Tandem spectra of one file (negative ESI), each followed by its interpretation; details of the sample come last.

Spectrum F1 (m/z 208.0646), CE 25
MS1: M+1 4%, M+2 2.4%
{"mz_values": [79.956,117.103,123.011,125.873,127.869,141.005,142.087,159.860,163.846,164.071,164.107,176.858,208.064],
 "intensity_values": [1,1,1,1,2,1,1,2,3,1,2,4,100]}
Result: Likely inorganic or metal-containing ion. Eluted at 16.8 min.

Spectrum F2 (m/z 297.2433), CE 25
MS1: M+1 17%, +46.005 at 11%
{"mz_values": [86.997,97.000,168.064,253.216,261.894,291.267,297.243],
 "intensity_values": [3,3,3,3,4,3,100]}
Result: Tentative composition C18H33O3-. This scan alone may not settle the call. Eluted at 16.8 min.

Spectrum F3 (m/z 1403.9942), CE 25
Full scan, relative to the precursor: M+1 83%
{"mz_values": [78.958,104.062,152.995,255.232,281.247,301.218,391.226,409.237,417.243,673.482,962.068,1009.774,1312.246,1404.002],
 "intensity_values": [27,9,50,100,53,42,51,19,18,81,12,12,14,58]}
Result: Tentative composition C77H145O17P2-. This scan alone may not settle the call. Eluted at 16.8 min.

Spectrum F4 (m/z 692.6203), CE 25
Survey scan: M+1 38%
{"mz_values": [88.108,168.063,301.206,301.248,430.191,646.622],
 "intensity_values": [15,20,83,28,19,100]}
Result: Ion formula C43H82NO5-; adduct and structure open. This scan alone may not settle the call. Eluted at 16.8 min.

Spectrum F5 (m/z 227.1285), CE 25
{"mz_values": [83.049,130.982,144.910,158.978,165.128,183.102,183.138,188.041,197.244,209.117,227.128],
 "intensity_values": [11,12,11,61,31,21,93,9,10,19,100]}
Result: Mass differences fit CO2 to 183.138. A weak lead: FA 12:2;O2, C12H20O4, [M-H]-. The spectrum may be mixed. Eluted at 16.8 min.

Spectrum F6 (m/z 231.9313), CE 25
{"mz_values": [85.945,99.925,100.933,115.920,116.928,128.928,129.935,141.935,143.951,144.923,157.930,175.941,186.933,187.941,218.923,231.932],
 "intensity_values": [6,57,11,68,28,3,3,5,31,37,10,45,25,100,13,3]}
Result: Likely inorganic or metal-containing ion. Eluted at 16.8 min.

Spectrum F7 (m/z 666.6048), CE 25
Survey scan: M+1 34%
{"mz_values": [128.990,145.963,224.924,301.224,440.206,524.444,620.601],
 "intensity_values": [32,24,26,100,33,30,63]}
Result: Tentative composition C41H80NO5-. Eluted at 16.8 min.

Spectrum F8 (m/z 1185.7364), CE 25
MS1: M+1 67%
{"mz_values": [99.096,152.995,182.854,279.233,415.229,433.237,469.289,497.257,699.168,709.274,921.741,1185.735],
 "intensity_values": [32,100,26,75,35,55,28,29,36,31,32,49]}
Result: Tentative composition C63H111O16P2-. Class: Glycerophospholipids. Eluted at 16.9 min.

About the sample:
Organism: Mus musculus
MS platform: Thermo Q Exactive Plus Orbitrap
Sample metadata: material: liver; genotype: wild type; method: negative mode, reversed phase C18; treatment: 24 h fasting, no NAC; chromatography: Reversed phase; ACQUITY UPLC CSH C18 (100 x 2.1mm,1.7um)
Project: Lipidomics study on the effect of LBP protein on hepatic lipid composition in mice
